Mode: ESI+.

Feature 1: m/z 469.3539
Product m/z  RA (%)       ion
469.356      69           precursor
467.330      34
223.097      24           C12H15O4+
157.085      78           C8H13O3+
133.102      24           C10H13+
125.098      24           C8H13O+
111.081      43           C7H11O+
95.085       40           C7H11+
85.101       26           C6H13+
83.087       100          C6H11+
69.072       29
Annotation: Best ion formula, uncertain: C27H49O6+. A better scan would help confirm this. (p = 0.87). Elutes at 9.0 min.

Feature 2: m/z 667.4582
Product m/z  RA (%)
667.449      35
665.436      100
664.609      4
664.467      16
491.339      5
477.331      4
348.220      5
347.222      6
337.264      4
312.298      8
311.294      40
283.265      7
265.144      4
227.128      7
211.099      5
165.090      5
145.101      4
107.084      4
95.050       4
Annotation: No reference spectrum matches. Ranked ion formulas (unconfirmed): C34H68O10P+ (score 0.21, explains 85%). Elutes at 9.3 min.

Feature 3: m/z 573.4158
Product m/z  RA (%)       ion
573.413      25           precursor
571.464      6
571.419      5
319.186      4            C17H28NaO4+
318.176      14
317.173      100          C17H26NaO4+
315.157      3
239.128      2
197.079      4            C8H14NaO4+
195.098      3
184.889      8
137.100      2
123.041      3
Annotation: Ion C33H58NaO6+, likely [M+Na]+ of C33H58O6; structure open. (p = 0.89). Elutes at 10.2 min.

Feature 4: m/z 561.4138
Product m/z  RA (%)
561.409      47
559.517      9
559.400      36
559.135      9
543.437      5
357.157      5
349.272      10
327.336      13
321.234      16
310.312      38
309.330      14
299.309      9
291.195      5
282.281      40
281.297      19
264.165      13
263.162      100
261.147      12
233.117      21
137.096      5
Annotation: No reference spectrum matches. Ranked ion formulas (unconfirmed): C29H57N2O8+ (score 0.12, explains 81%). Elutes at 9.3 min.

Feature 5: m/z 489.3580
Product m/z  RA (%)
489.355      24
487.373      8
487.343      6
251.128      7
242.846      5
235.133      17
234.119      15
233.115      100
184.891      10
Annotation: Ion C28H50NaO5+, likely [M+Na]+ of C28H50O5; structure open. (p = 0.85). Elutes at 9.8 min.

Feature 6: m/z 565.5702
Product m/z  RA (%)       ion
565.569      8            precursor
563.383      17
562.417      5
327.338      14           C20H43N2O+
311.314      16
310.312      100          C20H40NO+
309.325      15           C20H41N2+
308.191      4
307.191      12
300.305      7
299.306      21           C18H39N2O+
298.343      3
293.175      3
283.286      15
282.281      91           C18H36NO+
281.296      15           C18H37N2+
267.271      3
264.165      4
184.888      11
135.081      4
121.099      5            C4H13N2O2+
Annotation: Likely N-[2-(hexadecanoylamino)ethyl]octadecanamide, CCCCCCCCCCCCCCCCCC(=O)NCCNC(=O)CCCCCCCCCCCCCCC or a close isomer (C36H72N2O2, [M+H]+). (p = 0.72). Elutes at 9.9 min.
Structure candidates for C36H72N2O2 [M+H]+, most likely first: N-[2-(hexadecanoylamino)ethyl]octadecanamide, CCCCCCCCCCCCCCCCCC(=O)NCCNC(=O)CCCCCCCCCCCCCCC, p=0.72; not listed, p=0.28

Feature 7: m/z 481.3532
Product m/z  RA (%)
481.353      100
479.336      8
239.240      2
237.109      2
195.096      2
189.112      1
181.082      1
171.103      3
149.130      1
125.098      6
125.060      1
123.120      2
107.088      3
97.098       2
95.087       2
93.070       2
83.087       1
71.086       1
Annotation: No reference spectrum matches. Formula: undetermined. By mass alone: 107.088 C8H11+, 95.087 C7H11+, 83.087 C6H11+, 71.086 C5H11+. Elutes at 9.1 min.

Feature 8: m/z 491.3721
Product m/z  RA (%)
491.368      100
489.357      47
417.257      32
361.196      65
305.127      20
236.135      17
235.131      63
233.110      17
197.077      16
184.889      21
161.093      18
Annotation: Best ion formula, uncertain: C30H51O5+. A better scan would help confirm this. Some main peaks are unassigned, so the spectrum may be mixed. Elutes at 9.9 min.

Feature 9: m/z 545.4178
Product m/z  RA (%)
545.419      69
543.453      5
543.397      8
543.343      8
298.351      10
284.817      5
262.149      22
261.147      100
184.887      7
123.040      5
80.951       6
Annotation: Best ion formula, uncertain: C32H58NaO5+. A better scan would help confirm this. (p = 0.78). Elutes at 10.4 min.

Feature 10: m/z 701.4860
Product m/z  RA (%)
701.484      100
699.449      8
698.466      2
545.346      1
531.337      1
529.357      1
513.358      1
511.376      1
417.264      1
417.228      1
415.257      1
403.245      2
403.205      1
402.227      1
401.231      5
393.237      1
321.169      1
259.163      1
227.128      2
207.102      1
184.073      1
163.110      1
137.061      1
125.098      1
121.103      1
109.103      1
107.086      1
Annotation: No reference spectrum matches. Formula: undetermined. By mass alone: 125.098 C8H13O+, 121.103 C9H13+, 109.103 C8H13+. Elutes at 9.0 min.

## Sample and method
Species: Homo sapiens
Acquired on: maXis
Preparation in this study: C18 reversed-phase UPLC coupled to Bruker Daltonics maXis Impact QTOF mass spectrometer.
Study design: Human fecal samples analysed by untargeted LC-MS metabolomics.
Material: feces
Method: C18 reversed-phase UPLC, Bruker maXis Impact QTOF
Project: ONR - Human- QTOF
